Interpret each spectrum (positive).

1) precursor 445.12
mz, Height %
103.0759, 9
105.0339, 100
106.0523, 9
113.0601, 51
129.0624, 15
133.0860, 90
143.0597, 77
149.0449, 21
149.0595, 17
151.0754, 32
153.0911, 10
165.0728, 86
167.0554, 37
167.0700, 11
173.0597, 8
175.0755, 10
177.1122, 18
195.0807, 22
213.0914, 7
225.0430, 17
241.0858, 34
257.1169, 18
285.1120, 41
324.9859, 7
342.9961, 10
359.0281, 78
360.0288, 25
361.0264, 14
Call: Reads as siloxane background ion. A better scan would help confirm this. RT = 11.6 min

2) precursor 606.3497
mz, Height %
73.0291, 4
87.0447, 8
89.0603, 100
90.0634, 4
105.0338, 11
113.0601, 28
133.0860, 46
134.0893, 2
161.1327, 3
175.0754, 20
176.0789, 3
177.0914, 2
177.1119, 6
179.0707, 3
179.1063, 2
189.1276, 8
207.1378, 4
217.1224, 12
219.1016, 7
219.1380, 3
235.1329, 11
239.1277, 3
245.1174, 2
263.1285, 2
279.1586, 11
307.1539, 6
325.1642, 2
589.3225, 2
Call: Low-mass fragments fit 113.0601 C6H9O2+, 89.0603 C4H9O2+, 87.0447 C4H7O2+. Possible markers: 89.0603 (polyethylene glycol unit). No formula scored well. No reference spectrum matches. RT = 11.7 min

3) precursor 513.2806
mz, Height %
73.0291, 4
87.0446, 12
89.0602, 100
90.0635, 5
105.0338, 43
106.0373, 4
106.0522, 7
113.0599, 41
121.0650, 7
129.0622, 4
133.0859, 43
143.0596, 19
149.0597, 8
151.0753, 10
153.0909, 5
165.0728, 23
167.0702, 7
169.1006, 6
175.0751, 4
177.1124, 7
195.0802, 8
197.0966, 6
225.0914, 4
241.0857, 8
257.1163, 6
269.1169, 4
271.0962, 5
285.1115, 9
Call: Low-mass fragments fit 121.0650 C8H9O+, 113.0599 C6H9O2+, 89.0602 C4H9O2+, 87.0446 C4H7O2+. Possible markers: 89.0602 (polyethylene glycol unit). No formula scored well. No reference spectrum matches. RT = 11.7 min

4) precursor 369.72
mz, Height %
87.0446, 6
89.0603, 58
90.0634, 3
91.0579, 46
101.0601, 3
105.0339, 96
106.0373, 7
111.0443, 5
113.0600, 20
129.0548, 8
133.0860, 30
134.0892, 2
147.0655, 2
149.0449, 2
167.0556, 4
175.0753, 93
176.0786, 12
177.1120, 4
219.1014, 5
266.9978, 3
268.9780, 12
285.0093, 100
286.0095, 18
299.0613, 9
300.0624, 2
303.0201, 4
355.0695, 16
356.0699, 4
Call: Reads as siloxane background ion. RT = 11.6 min

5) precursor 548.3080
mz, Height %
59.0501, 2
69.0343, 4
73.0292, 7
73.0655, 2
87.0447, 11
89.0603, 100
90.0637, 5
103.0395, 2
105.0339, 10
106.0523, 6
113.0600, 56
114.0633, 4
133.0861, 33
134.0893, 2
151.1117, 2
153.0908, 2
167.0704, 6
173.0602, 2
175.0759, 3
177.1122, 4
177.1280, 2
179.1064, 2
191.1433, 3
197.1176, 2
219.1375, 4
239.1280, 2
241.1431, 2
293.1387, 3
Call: Low-mass fragments fit 113.0600 C6H9O2+, 89.0603 C4H9O2+, 87.0447 C4H7O2+, 73.0292 C3H5O2+. Possible markers: 89.0603 (polyethylene glycol unit). No formula scored well. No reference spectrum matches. RT = 11.6 min

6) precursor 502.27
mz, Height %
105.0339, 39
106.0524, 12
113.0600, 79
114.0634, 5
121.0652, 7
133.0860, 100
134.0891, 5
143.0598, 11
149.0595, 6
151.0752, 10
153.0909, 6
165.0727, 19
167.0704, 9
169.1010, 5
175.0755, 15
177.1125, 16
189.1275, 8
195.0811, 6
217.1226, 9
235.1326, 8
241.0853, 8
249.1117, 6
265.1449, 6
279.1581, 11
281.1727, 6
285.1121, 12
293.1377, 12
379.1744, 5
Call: Low-mass fragments fit 121.0652 C8H9O+, 113.0600 C6H9O2+. No formula scored well. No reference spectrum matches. RT = 11.6 min

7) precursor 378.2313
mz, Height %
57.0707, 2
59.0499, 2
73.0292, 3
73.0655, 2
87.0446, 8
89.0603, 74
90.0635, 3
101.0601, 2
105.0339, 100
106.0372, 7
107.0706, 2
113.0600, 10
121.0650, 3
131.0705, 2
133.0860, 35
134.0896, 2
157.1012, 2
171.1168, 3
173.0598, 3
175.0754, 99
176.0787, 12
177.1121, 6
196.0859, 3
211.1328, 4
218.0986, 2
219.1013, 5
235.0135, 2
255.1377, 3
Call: Low-mass fragments fit 113.0600 C6H9O2+, 89.0603 C4H9O2+, 87.0446 C4H7O2+. Possible markers: 89.0603 (polyethylene glycol unit). No formula scored well. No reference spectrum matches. RT = 11.7 min

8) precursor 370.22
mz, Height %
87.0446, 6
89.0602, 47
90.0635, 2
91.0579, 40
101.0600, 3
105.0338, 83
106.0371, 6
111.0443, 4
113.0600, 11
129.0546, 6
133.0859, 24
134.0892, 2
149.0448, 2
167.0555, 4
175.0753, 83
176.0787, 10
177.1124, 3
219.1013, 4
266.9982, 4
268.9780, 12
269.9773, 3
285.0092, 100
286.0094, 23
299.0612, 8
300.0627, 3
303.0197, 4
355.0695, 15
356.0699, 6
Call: Low-mass fragments fit 113.0600 C6H9O2+, 89.0602 C4H9O2+, 87.0446 C4H7O2+. Possible markers: 89.0602 (polyethylene glycol unit). No formula scored well. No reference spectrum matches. RT = 11.7 min

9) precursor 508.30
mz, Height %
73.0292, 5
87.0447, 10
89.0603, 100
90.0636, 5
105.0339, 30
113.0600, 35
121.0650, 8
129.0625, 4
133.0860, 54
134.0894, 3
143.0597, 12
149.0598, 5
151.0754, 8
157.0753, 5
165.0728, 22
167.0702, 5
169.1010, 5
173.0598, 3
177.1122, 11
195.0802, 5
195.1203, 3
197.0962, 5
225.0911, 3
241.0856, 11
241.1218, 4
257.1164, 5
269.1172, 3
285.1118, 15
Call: Low-mass fragments fit 121.0650 C8H9O+, 113.0600 C6H9O2+, 89.0603 C4H9O2+, 87.0447 C4H7O2+. Possible markers: 89.0603 (polyethylene glycol unit). No formula scored well. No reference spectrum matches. RT = 11.6 min

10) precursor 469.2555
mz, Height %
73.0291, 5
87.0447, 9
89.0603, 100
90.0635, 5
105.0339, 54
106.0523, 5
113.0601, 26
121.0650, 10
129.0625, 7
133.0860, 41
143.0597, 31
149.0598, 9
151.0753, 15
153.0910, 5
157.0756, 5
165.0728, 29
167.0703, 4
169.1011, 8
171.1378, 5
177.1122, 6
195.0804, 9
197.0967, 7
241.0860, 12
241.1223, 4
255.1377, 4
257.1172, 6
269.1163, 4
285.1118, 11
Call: Low-mass fragments fit 121.0650 C8H9O+, 113.0601 C6H9O2+, 89.0603 C4H9O2+, 87.0447 C4H7O2+. Possible markers: 89.0603 (polyethylene glycol unit). No formula scored well. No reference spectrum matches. RT = 11.6 min

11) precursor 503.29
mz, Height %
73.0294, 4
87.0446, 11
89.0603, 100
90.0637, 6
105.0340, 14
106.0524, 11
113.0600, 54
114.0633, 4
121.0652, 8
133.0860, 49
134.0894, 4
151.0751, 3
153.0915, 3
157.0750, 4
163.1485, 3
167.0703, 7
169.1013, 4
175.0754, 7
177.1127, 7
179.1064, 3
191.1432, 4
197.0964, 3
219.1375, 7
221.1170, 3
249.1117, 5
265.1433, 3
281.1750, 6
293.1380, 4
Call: Low-mass fragments fit 121.0652 C8H9O+, 113.0600 C6H9O2+, 89.0603 C4H9O2+, 87.0446 C4H7O2+. Possible markers: 89.0603 (polyethylene glycol unit). No formula scored well. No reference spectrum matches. RT = 11.7 min

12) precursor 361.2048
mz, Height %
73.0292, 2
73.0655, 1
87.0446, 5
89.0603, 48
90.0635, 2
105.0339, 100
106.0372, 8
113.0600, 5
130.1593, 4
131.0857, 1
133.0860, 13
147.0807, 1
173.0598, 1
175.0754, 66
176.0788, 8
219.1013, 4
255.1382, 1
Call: Low-mass fragments fit 89.0603 C4H9O2+, 87.0446 C4H7O2+. Possible markers: 89.0603 (polyethylene glycol unit). No formula scored well. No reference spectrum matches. RT = 11.7 min

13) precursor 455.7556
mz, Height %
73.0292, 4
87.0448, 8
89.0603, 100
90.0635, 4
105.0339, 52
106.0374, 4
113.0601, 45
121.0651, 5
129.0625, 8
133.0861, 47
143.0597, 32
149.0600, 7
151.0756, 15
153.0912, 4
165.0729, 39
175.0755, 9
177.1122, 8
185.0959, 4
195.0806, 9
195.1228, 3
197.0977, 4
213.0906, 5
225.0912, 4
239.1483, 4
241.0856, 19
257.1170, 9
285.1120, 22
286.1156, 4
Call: Low-mass fragments fit 113.0601 C6H9O2+, 89.0603 C4H9O2+, 87.0448 C4H7O2+. Possible markers: 89.0603 (polyethylene glycol unit). No formula scored well. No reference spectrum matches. RT = 11.6 min

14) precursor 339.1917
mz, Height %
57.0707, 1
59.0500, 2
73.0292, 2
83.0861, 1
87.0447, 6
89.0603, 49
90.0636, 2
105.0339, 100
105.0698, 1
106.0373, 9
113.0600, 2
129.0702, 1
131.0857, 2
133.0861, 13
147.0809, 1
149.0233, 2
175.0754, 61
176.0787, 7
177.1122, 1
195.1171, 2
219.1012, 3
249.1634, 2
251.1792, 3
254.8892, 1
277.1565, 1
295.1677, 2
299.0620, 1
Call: Low-mass fragments fit 89.0603 C4H9O2+, 87.0447 C4H7O2+. Possible markers: 89.0603 (polyethylene glycol unit). No formula scored well. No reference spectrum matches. RT = 11.6 min

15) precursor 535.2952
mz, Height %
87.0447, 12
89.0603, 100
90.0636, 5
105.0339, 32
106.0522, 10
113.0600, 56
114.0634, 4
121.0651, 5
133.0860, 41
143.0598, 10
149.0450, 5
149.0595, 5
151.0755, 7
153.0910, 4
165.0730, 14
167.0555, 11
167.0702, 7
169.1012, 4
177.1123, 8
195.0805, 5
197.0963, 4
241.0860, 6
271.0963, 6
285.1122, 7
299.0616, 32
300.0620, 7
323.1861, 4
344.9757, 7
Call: Low-mass fragments fit 113.0600 C6H9O2+, 89.0603 C4H9O2+, 87.0447 C4H7O2+. Possible markers: 89.0603 (polyethylene glycol unit). No formula scored well. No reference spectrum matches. RT = 11.7 min

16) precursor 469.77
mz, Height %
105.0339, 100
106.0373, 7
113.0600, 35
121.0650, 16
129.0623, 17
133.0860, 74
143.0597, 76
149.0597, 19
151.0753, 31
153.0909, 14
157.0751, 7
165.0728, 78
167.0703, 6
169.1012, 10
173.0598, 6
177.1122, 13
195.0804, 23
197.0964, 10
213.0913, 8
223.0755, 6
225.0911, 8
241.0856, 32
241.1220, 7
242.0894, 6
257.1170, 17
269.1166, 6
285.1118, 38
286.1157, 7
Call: Low-mass fragments fit 121.0650 C8H9O+, 113.0600 C6H9O2+. No formula scored well. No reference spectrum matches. RT = 11.6 min

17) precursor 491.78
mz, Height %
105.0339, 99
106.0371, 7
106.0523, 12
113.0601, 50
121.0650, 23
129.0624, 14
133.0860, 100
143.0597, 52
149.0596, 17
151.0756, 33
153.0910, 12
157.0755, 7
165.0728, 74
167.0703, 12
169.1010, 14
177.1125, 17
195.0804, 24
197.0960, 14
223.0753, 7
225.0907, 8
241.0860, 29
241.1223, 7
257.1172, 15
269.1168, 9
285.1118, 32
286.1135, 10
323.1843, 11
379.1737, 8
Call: Low-mass fragments fit 121.0650 C8H9O+, 113.0601 C6H9O2+. No formula scored well. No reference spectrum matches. RT = 11.7 min

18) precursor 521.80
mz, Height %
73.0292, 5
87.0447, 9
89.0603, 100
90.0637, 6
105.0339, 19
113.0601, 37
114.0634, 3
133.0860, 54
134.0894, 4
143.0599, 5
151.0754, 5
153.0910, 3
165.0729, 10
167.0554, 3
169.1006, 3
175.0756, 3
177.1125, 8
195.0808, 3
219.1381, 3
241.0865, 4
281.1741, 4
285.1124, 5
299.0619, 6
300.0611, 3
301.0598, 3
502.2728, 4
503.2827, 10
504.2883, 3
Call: Low-mass fragments fit 113.0601 C6H9O2+, 89.0603 C4H9O2+, 87.0447 C4H7O2+. Possible markers: 89.0603 (polyethylene glycol unit). No formula scored well. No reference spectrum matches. RT = 11.6 min

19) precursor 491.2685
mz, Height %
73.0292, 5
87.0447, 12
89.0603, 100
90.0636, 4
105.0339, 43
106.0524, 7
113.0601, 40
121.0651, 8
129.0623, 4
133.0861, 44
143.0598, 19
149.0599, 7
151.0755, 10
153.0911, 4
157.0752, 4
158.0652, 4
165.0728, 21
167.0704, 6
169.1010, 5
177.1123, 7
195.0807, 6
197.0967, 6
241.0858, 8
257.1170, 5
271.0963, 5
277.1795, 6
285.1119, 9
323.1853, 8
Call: Low-mass fragments fit 121.0651 C8H9O+, 113.0601 C6H9O2+, 89.0603 C4H9O2+, 87.0447 C4H7O2+, 73.0292 C3H5O2+. Possible markers: 89.0603 (polyethylene glycol unit). No formula scored well. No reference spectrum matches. RT = 11.6 min

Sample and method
Organism: Theonella swinhoei
Instrument: Q Exactive
Preparation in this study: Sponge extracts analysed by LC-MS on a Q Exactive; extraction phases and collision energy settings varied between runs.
Project: Theonella swinhoei (white chemotype)
